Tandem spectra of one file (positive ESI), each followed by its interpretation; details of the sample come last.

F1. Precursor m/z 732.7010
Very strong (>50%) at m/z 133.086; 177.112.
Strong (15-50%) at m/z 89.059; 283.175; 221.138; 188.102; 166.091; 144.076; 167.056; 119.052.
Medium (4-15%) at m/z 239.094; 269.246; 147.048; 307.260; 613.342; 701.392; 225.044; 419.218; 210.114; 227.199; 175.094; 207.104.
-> Fragments with one fitting formula: 144.076 C5H10N3O2+, 89.059 C4H9O2+. Commonly read as 89.059 (polyethylene glycol unit), though other structures fit. tR 528 s.

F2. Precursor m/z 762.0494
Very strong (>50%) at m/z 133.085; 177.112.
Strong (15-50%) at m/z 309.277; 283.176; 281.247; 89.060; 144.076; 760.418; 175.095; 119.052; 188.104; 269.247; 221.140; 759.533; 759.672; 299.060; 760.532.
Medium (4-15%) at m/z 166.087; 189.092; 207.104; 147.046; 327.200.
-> Fragments with one fitting formula: 144.076 C5H10N3O2+, 89.060 C4H9O2+. Commonly read as 89.060 (polyethylene glycol unit), though other structures fit. tR 527 s.

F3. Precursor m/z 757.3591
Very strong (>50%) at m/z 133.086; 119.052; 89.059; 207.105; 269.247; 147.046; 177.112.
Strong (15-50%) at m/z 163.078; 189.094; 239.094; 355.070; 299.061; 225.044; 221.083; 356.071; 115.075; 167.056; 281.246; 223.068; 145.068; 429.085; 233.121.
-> Fragments with one fitting formula: 89.059 C4H9O2+. Commonly read as 89.059 (polyethylene glycol unit), though other structures fit. tR 545 s.

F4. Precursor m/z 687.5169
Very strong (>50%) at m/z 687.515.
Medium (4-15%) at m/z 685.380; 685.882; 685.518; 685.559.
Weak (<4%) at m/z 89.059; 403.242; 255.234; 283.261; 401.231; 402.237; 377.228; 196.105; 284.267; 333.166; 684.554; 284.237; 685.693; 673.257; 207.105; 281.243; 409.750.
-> Tentative composition C42H71O7+. A better scan would help confirm this. tR 578 s.

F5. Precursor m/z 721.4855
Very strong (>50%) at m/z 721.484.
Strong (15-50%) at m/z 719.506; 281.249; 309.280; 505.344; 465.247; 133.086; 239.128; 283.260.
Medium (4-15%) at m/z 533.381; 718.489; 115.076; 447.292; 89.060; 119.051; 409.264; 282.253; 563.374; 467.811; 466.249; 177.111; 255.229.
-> Tentative composition C39H70NaO10+. This spectrum alone may not be enough to confirm it. tR 526 s.

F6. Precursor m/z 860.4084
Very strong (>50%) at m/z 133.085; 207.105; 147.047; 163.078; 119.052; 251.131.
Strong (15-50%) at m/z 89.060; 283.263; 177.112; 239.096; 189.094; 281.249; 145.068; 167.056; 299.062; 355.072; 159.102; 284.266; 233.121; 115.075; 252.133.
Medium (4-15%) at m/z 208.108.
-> Fragments with one fitting formula: 89.060 C4H9O2+. Commonly read as 89.060 (polyethylene glycol unit), though other structures fit. tR 566 s.

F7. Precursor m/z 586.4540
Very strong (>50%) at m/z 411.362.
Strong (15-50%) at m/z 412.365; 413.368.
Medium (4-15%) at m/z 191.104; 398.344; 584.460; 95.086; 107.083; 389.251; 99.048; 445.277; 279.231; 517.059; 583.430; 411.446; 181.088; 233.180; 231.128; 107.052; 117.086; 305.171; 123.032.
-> Tentative composition C37H61O5+. The selected precursor is its M+1 isotope peak. Confidence 0.59. tR 534 s.

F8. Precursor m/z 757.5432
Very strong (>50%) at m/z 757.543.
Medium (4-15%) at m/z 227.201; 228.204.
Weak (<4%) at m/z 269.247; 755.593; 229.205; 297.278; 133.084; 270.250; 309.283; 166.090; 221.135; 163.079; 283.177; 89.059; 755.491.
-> Tentative composition C40H78NaO11+. Confidence 0.54. tR 529 s.
Possible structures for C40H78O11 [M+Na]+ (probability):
0.22 CCCCCCCCCCCC(=O)OCCOCCOCCOCCOCCOCCOCCOCCOC(=O)CCCCCCCCCCC
0.78 not listed
Peaks:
757.543 precursor
297.278 C19H37O2+
269.247 C17H33O2+
227.201 C14H27O2+

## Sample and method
Sample origin: Homo sapiens
Instrument: maXis
Material: hand skin swab
Treatment: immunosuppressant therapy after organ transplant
Extract: methanol 100%
Clinical group: transplant recipients, chronic illness
Method: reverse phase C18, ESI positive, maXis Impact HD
Time: clinic visit
Side: Left
Project: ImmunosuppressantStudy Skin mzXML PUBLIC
